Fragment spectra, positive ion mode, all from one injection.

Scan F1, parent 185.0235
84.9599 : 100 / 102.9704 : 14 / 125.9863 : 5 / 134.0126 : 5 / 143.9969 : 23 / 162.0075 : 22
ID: Reads as calcium adduct ion (CaC5H9N2O3+). Observed at 13 s.

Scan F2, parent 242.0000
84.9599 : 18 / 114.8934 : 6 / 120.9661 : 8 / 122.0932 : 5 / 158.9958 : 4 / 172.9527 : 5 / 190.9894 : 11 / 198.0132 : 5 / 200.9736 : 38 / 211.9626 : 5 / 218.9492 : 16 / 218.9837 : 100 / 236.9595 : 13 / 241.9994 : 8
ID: Reads as inorganic or metal-containing ion. Observed at 14 s.

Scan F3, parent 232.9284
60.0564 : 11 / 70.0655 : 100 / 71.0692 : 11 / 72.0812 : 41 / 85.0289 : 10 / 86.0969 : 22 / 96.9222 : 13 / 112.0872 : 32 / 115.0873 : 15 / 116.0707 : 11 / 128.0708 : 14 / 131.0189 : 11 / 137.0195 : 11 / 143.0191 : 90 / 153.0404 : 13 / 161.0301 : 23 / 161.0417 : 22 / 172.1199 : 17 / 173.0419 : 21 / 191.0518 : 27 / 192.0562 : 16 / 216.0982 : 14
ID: Not annotated. Observed at 14 s.

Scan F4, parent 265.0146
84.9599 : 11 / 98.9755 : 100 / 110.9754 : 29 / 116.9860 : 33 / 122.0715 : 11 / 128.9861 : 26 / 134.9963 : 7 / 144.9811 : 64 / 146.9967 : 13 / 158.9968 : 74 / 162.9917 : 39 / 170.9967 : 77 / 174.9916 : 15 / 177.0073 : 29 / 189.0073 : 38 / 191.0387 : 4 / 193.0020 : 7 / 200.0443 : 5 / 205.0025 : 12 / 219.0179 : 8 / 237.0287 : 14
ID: Reads as calcium adduct ion (CaC12H10O3Na+). Observed at 14 s.

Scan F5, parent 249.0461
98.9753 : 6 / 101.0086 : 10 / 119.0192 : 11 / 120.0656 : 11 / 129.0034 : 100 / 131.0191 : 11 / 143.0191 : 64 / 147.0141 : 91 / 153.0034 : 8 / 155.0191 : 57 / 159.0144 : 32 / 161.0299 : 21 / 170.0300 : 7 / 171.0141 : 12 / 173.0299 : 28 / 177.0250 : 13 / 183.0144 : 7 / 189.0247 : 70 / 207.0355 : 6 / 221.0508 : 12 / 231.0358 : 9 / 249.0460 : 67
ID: Losses from the precursor: CO to 221.0508, C2H4O2 to 189.0247. Observed at 15 s.

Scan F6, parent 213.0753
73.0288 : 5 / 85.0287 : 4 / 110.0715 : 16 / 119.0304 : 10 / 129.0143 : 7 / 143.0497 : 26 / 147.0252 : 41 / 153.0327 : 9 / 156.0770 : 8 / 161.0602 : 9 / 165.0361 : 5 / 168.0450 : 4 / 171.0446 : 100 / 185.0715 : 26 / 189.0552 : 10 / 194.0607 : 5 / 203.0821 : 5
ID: By mass alone: 156.0770 C6H10N3O2+, 110.0715 C5H8N3+, 73.0288 C3H5O2+. Commonly read as 110.0715 (histidine immonium), though other structures fit. Observed at 15 s.

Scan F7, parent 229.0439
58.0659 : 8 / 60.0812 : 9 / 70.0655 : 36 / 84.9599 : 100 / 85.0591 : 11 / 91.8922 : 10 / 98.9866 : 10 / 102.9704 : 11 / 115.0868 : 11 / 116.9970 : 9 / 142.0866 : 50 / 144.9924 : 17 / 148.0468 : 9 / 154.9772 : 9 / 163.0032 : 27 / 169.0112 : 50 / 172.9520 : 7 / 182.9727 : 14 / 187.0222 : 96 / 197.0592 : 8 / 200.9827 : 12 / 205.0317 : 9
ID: Not annotated. Observed at 18 s.

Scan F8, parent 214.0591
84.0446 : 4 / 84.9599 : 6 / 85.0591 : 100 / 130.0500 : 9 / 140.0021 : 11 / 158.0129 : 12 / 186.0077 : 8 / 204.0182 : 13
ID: Best ion formula, uncertain: C6H13KN3O3+. This ion alone may not settle the call. Much of the strong signal is not assigned to this ion. Observed at 18 s.

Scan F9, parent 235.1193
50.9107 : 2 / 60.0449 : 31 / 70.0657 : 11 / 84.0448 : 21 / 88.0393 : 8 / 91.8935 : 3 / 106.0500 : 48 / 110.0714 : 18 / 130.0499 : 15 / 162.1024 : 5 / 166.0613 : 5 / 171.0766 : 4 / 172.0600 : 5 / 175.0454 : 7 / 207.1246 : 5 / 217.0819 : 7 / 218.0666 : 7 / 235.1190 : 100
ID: Composition C11H15N4O2+; not identified further. Likely class: Carboxylic acids and derivatives. Observed at 18 s.
Annotated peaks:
- 235.1190 C11H15N4O2+ (precursor)
- 207.1246 C10H15N4O+ (loss of CO)
- 166.0613 C7H8N3O2+ (loss of C4H7N)
- 162.1024 C9H12N3+ (loss of C2H3NO2)
- 110.0714 C5H8N3+
- 88.0393 C3H6NO2+
- 84.0448 C4H6NO+
- 70.0657 C4H8N+
- 60.0449 C2H6NO+

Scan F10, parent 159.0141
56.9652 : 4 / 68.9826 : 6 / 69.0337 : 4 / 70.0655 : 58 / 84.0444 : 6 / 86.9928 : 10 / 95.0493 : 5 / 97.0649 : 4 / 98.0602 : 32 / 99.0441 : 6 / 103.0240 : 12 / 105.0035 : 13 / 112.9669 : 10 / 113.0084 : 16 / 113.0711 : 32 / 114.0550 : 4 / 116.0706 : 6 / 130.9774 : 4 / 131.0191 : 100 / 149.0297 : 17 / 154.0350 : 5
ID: Losses from the precursor: CO to 131.0191, CH2O2 to 113.0084. Observed at 20 s.

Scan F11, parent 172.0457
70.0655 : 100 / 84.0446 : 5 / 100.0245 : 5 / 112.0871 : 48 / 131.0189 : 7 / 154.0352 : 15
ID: Losses from the precursor: H2O to 154.0352. Observed at 20 s.

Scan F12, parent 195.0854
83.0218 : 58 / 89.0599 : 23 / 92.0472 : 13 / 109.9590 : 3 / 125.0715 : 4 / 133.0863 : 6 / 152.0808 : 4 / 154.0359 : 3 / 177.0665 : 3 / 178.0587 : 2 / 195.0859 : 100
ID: Likely formula C6H12N4O2 ([M+Na]+, ion C6H12N4NaO2+). Observed at 22 s.
Annotated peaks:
- 195.0859 C6H12N4NaO2+ (precursor)
- 178.0587 C6H9N3NaO2+ (loss of NH3)
- 125.0715 C6H9N2O+ (loss of H3N2NaO)
- 92.0472 C4H7NNa+
- 89.0599 C4H9O2+
Possible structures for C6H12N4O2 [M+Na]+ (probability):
- 0.16 NC(=O)NC1CCCN1C(N)=O (in silico)
- 0.10 Crotonylidene diurea, CC1CC(NC(N)=O)NC(=O)N1
- 0.74 other

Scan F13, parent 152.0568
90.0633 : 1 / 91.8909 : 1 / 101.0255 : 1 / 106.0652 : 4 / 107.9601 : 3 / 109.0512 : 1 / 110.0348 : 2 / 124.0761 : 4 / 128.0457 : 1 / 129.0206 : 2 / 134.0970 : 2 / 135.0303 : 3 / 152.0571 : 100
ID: Composition C5H6N5O+; not identified further. Observed at 22 s.

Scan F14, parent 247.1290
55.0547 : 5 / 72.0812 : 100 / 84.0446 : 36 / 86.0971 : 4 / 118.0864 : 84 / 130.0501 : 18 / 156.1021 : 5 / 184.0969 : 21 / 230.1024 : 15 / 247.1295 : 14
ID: [M+H]+ of C10H18N2O5, probably gamma-glutamylvaline, CC(C)C(NC(=O)CCC(N)C(=O)O)C(=O)O. Likely class: Carboxylic acids and derivatives. Observed at 23 s.
Annotated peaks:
- 247.1295 C10H19N2O5+ (precursor)
- 230.1024 C10H16NO5+ (loss of NH3)
- 184.0969 C9H14NO3+ (loss of CH5NO2)
- 156.1021 C8H14NO2+ (loss of C2H5NO3)
- 130.0501 C5H8NO3+
- 118.0864 C5H12NO2+
- 86.0971 C5H12N+
- 84.0446 C4H6NO+
- 72.0812 C4H10N+ valine immonium
- 55.0547 C4H7+
Possible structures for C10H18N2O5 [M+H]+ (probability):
- 0.71 gamma-glutamylvaline, CC(C)C(NC(=O)CCC(N)C(=O)O)C(=O)O
- 0.04 2-amino-5-[[(1S)-1-carboxybutyl]amino]-5-oxopentanoic acid, CCCC(NC(=O)CCC(N)C(=O)O)C(=O)O
- 0.25 other

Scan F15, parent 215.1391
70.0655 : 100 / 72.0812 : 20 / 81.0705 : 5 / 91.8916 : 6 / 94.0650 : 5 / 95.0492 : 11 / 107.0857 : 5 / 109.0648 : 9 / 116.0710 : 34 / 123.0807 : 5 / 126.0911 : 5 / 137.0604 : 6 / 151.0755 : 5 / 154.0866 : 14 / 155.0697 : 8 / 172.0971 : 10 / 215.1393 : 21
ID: Likely formula C10H18N2O3 ([M+H]+, ion C10H19N2O3+). Likely class: Carboxylic acids and derivatives. Observed at 24 s.
Annotated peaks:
- 215.1393 C10H19N2O3+ (precursor)
- 172.0971 C8H14NO3+ (loss of C2H5N)
- 155.0697 C8H11O3+ (loss of C2H8N2)
- 154.0866 C8H12NO2+ (loss of C2H7NO)
- 151.0755 C9H11O2+ (loss of CH8N2O)
- 137.0604 C8H9O2+ (loss of C2H10N2O)
- 126.0911 C7H12NO+ (loss of C3H7NO2)
- 123.0807 C8H11O+ (loss of C2H8N2O2)
- 116.0710 C5H10NO2+ (loss of C5H9NO)
- 109.0648 C7H9O+
- 107.0857 C8H11+
- 95.0492 C6H7O+
- 94.0650 C6H8N+
- 81.0705 C6H9+
- 72.0812 C4H10N+
- 70.0655 C4H8N+
Possible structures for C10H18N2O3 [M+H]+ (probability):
- 0.11 H-Pro-Val-OH, CC(C)C(NC(=O)C1CCCN1)C(=O)O
- 0.89 other

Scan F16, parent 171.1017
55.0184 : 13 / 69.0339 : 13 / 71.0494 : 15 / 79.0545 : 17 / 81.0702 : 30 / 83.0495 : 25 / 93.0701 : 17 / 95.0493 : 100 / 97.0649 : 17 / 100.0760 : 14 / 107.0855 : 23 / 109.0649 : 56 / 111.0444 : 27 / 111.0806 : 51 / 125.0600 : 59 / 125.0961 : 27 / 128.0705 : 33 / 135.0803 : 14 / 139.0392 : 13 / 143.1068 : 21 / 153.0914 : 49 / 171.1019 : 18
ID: Likely formula C9H14O3 ([M+H]+, ion C9H15O3+). Observed at 25 s.
Annotated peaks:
- 171.1019 C9H15O3+ (precursor)
- 153.0914 C9H13O2+ (loss of H2O)
- 143.1068 C8H15O2+ (loss of CO)
- 135.0803 C9H11O+ (loss of 2 H2O)
- 125.0961 C8H13O+ (loss of CH2O2)
- 125.0600 C7H9O2+ (loss of C2H6O)
- 111.0806 C7H11O+ (loss of C2H4O2)
- 111.0444 C6H7O2+ (loss of C3H8O)
- 109.0649 C7H9O+ (loss of C2H6O2)
- 107.0855 C8H11+ (loss of CH2O2 + H2O)
- 97.0649 C6H9O+ (loss of C3H6O2)
- 95.0493 C6H7O+ (loss of C3H8O2)
- 93.0701 C7H9+ (loss of C2H6O3)
- 83.0495 C5H7O+ (loss of C4H8O2)
- 81.0702 C6H9+ (loss of C3H6O3)
- 79.0545 C6H7+ (loss of C3H8O3)
- 71.0494 C4H7O+
- 69.0339 C4H5O+
- 55.0184 C3H3O+

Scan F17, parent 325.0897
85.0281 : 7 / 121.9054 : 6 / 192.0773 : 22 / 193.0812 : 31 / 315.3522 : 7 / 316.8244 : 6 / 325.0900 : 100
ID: Composition C13H18NaO8+; not identified further. This ion alone may not settle the call. Observed at 27 s.

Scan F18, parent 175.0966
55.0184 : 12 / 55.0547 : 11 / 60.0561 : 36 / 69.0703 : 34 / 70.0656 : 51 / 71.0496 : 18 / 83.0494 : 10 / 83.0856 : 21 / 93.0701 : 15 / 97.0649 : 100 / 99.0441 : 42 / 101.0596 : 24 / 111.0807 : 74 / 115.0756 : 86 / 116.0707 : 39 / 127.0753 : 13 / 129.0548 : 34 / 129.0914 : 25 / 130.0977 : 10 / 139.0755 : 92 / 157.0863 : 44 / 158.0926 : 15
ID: Losses from the precursor: H2O to 157.0863, 2 H2O to 139.0755, C2H4O2 to 115.0756, CH2O2 + H2O to 111.0807. By mass alone: 157.0863 C8H13O3+, 130.0977 C5H12N3O+, 129.0914 C7H13O2+, 129.0548 C6H9O3+, 127.0753 C7H11O2+, 116.0707 C5H10NO2+, 115.0756 C6H11O2+, 111.0807 C7H11O+, 101.0596 C5H9O2+, 99.0441 C5H7O2+, 97.0649 C6H9O+, 83.0856 C6H11+, 83.0494 C5H7O+, 71.0496 C4H7O+, 70.0656 C4H8N+, 69.0703 C5H9+, 55.0547 C4H7+, 55.0184 C3H3O+. Commonly read as 70.0656 (proline immonium), though other structures fit. Observed at 27 s.

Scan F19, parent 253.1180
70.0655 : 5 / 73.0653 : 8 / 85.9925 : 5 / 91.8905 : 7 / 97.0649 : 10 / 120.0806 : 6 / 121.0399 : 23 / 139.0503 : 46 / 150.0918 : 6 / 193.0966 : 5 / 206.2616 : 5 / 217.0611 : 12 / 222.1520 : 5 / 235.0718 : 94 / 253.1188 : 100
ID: Likely formula C12H16N2O4 ([M+H]+, ion C12H17N2O4+). Observed at 29 s.

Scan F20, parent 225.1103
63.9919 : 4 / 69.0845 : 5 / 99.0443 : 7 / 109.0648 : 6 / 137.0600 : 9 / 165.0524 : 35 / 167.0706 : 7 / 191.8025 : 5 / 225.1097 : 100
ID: Best ion formula, uncertain: C10H18NaO4+. A better scan would help confirm this. Observed at 29 s.
Annotated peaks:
- 225.1097 C10H18NaO4+ (precursor)
- 165.0524 C7H10NaO3+ (loss of C3H8O)
- 137.0600 C8H9O2+ (loss of C2H9NaO2)
- 109.0648 C7H9O+
- 99.0443 C5H7O2+

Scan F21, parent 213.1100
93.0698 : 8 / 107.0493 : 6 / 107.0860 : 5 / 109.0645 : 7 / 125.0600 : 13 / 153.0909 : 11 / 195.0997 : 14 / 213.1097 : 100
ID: Best ion formula, uncertain: C9H18NaO4+. Observed at 32 s.
Annotated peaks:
- 213.1097 C9H18NaO4+ (precursor)
- 195.0997 C9H16NaO3+ (loss of H2O)
- 153.0909 C9H13O2+ (loss of H5NaO2)
- 125.0600 C7H9O2+ (loss of C2H9NaO2)
- 109.0645 C7H9O+
- 107.0860 C8H11+
- 107.0493 C7H7O+
- 93.0698 C7H9+

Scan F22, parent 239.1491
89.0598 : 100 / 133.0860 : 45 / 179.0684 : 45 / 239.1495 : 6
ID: [M+H]+ of C10H22O6, probably pentaethylene glycol, OCCOCCOCCOCCOCCO. Observed at 35 s.
Annotated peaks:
- 239.1495 C10H23O6+ (precursor)
- 133.0860 C6H13O3+
- 89.0598 C4H9O2+
Possible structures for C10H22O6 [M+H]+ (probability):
- 0.77 pentaethylene glycol, OCCOCCOCCOCCOCCO
- 0.23 other

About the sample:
Organism or sample type: Homo sapiens
Acquired on: Q Exactive
Sample metadata: material: skin swab
Title: Pharm vs Control Skin study
Keywords: Skin, Metabolomics, Drugs
Repository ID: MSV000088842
